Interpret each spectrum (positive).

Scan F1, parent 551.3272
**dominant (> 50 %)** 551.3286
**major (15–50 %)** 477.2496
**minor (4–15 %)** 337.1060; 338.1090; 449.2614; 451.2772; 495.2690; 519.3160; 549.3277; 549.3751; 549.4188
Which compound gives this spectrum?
Likely formula C33H43FN2O4 ([M+H]+, ion C33H44FN2O4+). Confidence 0.71. tR 507 s.
Structure candidates for C33H43FN2O4 [M+H]+, most likely first: Cc1nc2c(cc(C3CCC(C)(C)CC3)n2C)c(-c2cc(F)c3c(c2C)CCCO3)c1C(OC(C)(C)C)C(=O)O, p=0.43; none of these, p=0.57
Annotated peaks: 551.3286: precursor; 495.2690: C29H36FN2O4+; 477.2496: C30H34FO4+

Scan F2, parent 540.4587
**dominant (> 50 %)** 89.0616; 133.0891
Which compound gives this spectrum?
Tentative composition C32H62NO5+. A better scan would help confirm this. Confidence 0.69. tR 473 s.

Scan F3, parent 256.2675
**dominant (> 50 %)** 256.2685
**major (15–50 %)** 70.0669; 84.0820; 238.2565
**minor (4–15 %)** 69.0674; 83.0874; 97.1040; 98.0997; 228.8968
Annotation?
Losses from the precursor: H2O to 238.2565. By mass alone: 84.0820 C5H10N+, 83.0874 C6H11+, 70.0669 C4H8N+. tR 524 s.

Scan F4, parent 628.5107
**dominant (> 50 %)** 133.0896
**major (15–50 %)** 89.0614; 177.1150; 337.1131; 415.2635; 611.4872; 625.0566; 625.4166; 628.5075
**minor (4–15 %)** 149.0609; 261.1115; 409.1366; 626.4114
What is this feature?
Losses from the precursor: NH3 to 611.4872. By mass alone: 89.0614 C4H9O2+. tR 470 s.

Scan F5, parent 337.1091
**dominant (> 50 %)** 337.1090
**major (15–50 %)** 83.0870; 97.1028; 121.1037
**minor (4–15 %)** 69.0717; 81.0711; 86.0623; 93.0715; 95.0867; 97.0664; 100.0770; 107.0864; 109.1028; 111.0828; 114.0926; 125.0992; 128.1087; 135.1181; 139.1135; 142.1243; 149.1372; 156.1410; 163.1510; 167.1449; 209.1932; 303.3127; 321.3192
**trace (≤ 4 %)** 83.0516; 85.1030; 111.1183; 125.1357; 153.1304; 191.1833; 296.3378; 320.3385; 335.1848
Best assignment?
Tentative composition C18H18NaO5+. A better scan would help confirm this. tR 552 s.

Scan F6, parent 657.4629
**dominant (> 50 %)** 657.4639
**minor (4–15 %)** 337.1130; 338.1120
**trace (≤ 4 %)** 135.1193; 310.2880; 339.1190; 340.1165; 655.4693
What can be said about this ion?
Tentative composition C34H66NaO10+. A better scan would help confirm this. tR 510 s.

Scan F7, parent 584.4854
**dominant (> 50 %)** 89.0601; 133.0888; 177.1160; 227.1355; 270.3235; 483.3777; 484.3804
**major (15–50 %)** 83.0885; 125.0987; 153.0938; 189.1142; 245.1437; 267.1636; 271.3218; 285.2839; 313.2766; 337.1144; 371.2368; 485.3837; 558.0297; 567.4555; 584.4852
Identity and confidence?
Losses from the precursor: NH3 to 567.4555. By mass alone: 89.0601 C4H9O2+. tR 470 s.

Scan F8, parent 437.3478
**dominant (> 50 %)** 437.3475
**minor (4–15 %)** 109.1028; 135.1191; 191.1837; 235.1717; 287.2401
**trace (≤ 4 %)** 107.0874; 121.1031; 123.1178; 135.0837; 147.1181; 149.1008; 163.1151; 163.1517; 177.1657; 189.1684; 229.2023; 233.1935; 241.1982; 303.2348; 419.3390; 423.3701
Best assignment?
Losses from the precursor: H2O to 419.3390. By mass alone: 123.1178 C9H15+, 121.1031 C9H13+, 109.1028 C8H13+, 107.0874 C8H11+. tR 535 s.

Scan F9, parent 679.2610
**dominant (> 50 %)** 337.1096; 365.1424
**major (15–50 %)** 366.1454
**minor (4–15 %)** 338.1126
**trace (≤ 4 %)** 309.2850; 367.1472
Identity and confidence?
Ranked ion formulas (unconfirmed): C33H43O15+ (91% of fragment height). tR 508 s.

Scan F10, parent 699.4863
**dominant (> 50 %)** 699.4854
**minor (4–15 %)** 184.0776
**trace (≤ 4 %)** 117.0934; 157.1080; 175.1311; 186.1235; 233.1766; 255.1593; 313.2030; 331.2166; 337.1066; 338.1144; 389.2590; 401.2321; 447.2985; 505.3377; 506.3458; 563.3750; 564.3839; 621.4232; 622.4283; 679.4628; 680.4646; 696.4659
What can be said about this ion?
Tentatively the lipid PC 30:4 (C38H68NO8P, [M+H]+). What was isolated is the M+1 isotope of that ion. Confidence 0.50. tR 540 s.

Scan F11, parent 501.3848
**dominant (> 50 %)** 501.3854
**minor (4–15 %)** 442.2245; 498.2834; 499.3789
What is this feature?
Tentative composition C32H51O4+. What was isolated is the M+2 isotope of that ion. tR 490 s.

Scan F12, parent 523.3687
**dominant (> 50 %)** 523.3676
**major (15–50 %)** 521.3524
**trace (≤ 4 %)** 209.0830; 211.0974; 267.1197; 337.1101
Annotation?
Ranked ion formulas (unconfirmed): C30H51O7+ (86% of fragment height). tR 516 s.

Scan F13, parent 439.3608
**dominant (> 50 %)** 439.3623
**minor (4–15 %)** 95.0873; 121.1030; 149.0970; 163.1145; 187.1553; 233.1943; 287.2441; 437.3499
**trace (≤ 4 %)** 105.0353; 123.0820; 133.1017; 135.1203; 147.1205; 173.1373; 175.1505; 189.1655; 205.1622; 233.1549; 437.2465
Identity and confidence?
Composition C30H47O2+; not identified further. A better scan would help confirm this. tR 546 s.

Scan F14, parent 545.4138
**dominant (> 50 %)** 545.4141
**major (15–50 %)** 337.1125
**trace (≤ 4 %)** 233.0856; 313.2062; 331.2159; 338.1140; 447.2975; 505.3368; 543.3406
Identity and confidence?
Tentative composition C32H58NaO5+. Another ion of the same compound would help confirm this. tR 476 s.

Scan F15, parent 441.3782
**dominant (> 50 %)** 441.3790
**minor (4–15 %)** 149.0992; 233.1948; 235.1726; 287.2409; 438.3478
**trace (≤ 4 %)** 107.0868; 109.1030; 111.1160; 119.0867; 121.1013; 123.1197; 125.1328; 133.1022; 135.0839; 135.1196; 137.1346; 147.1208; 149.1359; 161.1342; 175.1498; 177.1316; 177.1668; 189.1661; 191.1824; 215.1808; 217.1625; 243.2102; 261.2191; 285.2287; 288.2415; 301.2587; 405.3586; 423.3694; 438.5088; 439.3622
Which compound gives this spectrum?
Tentative composition C30H49O2+. A better scan would help confirm this. tR 534 s.

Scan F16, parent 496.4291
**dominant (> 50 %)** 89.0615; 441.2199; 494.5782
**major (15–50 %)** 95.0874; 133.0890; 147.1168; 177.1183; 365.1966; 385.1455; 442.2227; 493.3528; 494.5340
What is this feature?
By mass alone: 95.0874 C7H11+, 89.0615 C4H9O2+. tR 486 s.

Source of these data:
Source: Homo sapiens
Instrument: maXis
Preparation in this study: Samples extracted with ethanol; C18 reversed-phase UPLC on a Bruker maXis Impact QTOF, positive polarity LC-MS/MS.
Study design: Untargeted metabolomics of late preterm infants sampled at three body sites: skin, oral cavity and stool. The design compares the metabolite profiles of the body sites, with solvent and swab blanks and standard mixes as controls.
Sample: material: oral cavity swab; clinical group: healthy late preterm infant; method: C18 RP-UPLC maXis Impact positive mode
